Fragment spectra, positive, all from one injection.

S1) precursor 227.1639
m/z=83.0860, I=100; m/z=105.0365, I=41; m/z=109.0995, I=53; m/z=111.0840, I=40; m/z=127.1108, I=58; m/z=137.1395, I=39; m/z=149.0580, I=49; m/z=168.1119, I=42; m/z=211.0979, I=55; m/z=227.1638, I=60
Ion formula probably C13H23O3+. Some main peaks are unassigned, so the spectrum may be mixed. Retention 5.3 min.

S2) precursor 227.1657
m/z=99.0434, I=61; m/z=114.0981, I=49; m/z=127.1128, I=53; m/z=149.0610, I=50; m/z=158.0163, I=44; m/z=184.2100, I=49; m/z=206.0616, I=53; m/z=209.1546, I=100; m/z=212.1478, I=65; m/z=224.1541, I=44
Ion formula probably C13H23O3+. Some main peaks are unassigned, so the spectrum may be mixed. Retention 6.0 min.

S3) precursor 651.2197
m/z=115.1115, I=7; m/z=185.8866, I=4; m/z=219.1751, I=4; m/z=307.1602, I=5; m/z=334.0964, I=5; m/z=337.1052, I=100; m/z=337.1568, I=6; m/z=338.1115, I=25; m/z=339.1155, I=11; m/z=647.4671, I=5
[2M+Na]+ of C18H18O5, probably Diethylene glycol dibenzoate, O=C(OCCOCCOC(=O)c1ccccc1)c1ccccc1. Another ion of the same compound would help confirm this. Estimated probability 0.72. Retention 9.5 min.
Peaks: 115.1115 C7H15O+; 219.1751 C15H23O+

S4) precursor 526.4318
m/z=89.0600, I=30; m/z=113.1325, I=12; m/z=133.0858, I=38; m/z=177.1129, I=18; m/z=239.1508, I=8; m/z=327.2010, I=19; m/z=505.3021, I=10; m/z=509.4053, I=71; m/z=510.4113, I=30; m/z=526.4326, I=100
C27H60NO8+; most likely C27H56O8 as [M+NH4]+. No structure assigned. Class: Organooxygen compounds. Estimated probability 0.87. Retention 6.7 min.
Peaks: 113.1325 C8H17+; 239.1508 C10H23O6+; 327.2010 C14H31O8+; 509.4053 C27H57O8+; 526.4326 C27H60NO8+ (precursor)
Possible structures for C27H56O8 [M+NH4]+ (probability): CCCCCCCCCCCCCOCCOCCOCCOCCOCCOCCOCCO, p=0.22; CC(C)CCCCCCCCCCOCCOCCOCCOCCOCCOCCOCCO, p=0.16; something else, p=0.62

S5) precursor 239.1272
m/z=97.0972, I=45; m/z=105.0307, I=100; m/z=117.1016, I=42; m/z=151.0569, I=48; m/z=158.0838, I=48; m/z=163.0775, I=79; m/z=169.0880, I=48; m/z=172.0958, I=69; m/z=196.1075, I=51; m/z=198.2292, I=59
Low-mass fragments fit 117.1016 C5H13N2O+. Formula: undetermined. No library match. Retention 9.1 min.

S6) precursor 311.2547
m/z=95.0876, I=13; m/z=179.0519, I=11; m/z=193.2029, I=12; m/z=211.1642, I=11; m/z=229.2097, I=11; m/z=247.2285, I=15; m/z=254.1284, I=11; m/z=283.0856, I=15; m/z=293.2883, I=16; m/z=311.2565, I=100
Ion formula C17H36NaO3+; adduct and structure open. Another ion of the same compound would help confirm this. Retention 7.1 min.

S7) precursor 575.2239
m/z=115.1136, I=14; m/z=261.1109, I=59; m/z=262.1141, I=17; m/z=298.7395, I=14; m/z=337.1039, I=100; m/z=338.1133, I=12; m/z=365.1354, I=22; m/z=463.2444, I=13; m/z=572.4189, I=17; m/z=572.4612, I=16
Formula: undetermined. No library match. Retention 8.8 min.

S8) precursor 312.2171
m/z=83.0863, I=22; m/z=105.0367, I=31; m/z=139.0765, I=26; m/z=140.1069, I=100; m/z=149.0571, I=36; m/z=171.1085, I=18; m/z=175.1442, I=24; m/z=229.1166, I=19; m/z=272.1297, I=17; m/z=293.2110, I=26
Ion formula probably C17H30NO4+. Some main peaks are unassigned, so the spectrum may be mixed. Retention 4.8 min.

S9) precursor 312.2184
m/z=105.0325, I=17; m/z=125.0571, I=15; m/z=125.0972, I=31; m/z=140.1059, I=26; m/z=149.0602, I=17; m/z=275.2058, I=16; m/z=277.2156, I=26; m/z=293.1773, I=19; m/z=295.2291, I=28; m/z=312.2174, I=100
C17H30NO4+; most likely C17H29NO4 as [M+H]+. No structure assigned. Retention 4.3 min.

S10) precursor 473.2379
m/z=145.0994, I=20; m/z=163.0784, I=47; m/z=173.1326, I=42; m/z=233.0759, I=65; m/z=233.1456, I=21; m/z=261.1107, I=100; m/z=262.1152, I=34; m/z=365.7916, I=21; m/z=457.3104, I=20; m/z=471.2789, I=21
Formula: undetermined. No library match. Retention 5.2 min.

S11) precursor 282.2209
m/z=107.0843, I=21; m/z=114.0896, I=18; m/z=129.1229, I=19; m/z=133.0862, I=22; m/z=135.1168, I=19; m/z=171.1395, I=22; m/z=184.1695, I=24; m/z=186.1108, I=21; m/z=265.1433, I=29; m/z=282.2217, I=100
Low-mass fragments fit 171.1395 C10H19O2+. Formula: undetermined. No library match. Retention 8.0 min.

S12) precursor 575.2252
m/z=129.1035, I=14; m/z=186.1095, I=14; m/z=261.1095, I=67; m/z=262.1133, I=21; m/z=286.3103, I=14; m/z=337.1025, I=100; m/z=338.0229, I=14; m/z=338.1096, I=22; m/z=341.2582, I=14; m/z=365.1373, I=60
Low-mass fragments fit 129.1035 C6H13N2O+. Formula: undetermined. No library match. Retention 9.7 min.

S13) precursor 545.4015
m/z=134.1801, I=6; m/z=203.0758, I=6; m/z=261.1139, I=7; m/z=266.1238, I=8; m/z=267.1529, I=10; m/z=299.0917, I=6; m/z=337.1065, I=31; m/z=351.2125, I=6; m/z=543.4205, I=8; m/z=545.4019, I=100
Ion formula probably C28H58NaO8+. Another ion of the same compound would help confirm this. Retention 7.5 min.

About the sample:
Organism or sample type: Homo sapiens
Mass spectrometer: maXis (Bruker Daltonics maXis series)
Preparation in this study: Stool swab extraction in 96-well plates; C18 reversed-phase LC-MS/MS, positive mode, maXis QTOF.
Material: human stool
Dataset: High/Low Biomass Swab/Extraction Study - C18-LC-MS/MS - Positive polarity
Tags: HighBiomass, LowBiomass
